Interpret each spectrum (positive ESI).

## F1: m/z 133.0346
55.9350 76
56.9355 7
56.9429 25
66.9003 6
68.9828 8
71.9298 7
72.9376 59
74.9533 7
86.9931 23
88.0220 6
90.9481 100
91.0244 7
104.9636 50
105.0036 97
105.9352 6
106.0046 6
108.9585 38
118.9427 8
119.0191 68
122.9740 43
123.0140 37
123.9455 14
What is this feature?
Likely magnesium adduct ion: MgC3H9O4+. It comes off at 1695 s.

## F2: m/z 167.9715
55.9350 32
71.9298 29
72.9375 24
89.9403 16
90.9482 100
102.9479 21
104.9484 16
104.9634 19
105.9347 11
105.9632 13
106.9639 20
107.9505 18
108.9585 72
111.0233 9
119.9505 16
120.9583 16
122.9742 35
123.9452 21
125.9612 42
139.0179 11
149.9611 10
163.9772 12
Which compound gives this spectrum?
Likely inorganic or metal-containing ion. It comes off at 1695 s.

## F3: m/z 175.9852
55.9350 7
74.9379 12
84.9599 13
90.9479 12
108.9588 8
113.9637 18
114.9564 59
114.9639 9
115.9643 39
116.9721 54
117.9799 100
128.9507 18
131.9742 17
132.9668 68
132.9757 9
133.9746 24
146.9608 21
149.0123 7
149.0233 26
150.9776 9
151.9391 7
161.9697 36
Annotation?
Likely inorganic or metal-containing ion. It comes off at 1695 s.

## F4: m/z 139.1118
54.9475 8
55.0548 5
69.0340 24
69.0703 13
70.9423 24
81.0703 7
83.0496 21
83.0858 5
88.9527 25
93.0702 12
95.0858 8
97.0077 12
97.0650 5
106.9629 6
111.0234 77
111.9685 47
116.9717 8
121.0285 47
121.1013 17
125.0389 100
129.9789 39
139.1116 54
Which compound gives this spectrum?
Ion formula probably C9H15O+. Some main peaks are unassigned, so the spectrum may be mixed. It comes off at 1696 s.

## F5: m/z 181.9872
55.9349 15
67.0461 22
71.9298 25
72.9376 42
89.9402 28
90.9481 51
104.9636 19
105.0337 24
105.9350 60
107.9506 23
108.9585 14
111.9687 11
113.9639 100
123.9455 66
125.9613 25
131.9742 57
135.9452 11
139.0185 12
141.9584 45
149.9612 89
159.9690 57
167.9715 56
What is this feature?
Likely inorganic or metal-containing ion. It comes off at 1696 s.

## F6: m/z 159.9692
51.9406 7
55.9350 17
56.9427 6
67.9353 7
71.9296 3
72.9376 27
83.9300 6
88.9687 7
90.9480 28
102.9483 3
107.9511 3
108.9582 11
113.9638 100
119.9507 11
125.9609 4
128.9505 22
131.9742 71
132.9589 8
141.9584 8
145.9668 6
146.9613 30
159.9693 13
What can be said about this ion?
Likely inorganic or metal-containing ion. It comes off at 1696 s.

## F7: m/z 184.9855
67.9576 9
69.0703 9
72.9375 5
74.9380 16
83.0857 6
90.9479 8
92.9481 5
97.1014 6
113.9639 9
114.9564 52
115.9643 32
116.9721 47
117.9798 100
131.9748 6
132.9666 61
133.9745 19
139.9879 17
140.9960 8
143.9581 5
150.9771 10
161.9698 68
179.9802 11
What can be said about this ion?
Likely inorganic or metal-containing ion. It comes off at 1696 s.

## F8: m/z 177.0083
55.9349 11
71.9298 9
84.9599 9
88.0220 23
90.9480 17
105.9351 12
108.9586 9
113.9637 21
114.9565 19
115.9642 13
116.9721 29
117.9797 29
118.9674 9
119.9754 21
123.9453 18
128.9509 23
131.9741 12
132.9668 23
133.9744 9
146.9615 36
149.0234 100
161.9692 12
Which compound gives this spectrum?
Likely inorganic or metal-containing ion. It comes off at 1697 s.

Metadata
Species: Pavona decussata
MS platform: ThermoTM Q-ExactiveTM mass spectrometer
Study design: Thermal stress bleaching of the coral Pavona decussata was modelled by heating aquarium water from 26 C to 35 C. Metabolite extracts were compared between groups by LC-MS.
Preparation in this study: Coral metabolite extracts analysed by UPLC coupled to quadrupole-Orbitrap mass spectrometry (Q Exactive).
Material: coral
Data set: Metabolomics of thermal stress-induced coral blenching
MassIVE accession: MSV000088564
